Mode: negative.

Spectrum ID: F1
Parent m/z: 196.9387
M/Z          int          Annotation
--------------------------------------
78.9590      999          O3P- metaphosphate
116.9287     11
178.8959     18
178.9286     21
196.9392     208          CH4NaO6P2- precursor
Result: [M+Na-2H]- of CH6O6P2, probably Medronic acid, O=P(O)(O)CP(=O)(O)O. Likely class: Organic phosphonic acids and derivatives. This ion alone may not settle the call. Confidence 0.76. It comes off at 1134 s. CE 40.

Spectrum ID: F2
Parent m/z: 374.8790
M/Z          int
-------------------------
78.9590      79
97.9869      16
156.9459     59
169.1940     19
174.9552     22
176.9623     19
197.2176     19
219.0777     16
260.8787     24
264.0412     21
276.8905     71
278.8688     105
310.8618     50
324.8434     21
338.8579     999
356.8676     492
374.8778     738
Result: Likely inorganic or metal-containing ion. Confidence 0.80. It comes off at 1135 s. CE 40.

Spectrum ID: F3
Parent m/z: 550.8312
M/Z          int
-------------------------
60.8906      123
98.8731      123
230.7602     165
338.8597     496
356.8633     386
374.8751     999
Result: Likely inorganic or metal-containing ion. Confidence 0.80. The spectrum may be mixed. It comes off at 1134 s. CE 40.

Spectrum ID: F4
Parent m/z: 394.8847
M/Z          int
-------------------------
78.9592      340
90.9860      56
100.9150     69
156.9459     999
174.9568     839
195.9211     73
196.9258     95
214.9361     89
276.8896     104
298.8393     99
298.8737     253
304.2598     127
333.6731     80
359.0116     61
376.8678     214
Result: Likely inorganic or metal-containing ion. Confidence 0.80. It comes off at 1135 s. CE 40.

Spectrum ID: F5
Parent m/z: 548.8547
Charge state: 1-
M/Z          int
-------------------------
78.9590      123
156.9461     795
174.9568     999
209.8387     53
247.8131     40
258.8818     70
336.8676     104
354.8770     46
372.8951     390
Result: Likely inorganic or metal-containing ion. Confidence 0.80. The spectrum may be mixed. It comes off at 1135 s. CE 40.

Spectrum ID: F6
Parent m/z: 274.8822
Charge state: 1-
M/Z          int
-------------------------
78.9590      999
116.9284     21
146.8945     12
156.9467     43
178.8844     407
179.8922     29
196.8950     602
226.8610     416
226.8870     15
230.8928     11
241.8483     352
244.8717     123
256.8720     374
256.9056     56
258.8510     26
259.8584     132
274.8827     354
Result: Likely inorganic or metal-containing ion. Confidence 0.80. It comes off at 1135 s. CE 40.

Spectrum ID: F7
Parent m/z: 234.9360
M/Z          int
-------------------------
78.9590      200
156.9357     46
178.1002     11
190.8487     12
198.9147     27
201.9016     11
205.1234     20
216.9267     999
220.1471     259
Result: Likely inorganic or metal-containing ion. Confidence 0.80. It comes off at 1134 s. CE 40.

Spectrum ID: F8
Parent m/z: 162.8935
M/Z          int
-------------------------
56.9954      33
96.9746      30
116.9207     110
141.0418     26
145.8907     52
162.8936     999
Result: Likely inorganic or metal-containing ion. Confidence 0.65. The spectrum may be mixed. It comes off at 1135 s. CE 40.

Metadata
Instrument: Thermo Q Exactive HF-X Orbitrap
Study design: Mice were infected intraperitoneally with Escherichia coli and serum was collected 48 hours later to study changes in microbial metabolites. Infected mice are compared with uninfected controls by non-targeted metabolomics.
Preparation in this study: Serum extracted with 10 volumes ice-cold 80% methanol with 13C6-hippuric acid internal standard; HILIC (SeQuant ZIC-pHILIC) LC-MS on Q Exactive HF-X, full MS with polarity switching; pooled QC with data-dependent MS/MS.
Run type: pooled QC
Method: negative ion data-dependent MS/MS
Run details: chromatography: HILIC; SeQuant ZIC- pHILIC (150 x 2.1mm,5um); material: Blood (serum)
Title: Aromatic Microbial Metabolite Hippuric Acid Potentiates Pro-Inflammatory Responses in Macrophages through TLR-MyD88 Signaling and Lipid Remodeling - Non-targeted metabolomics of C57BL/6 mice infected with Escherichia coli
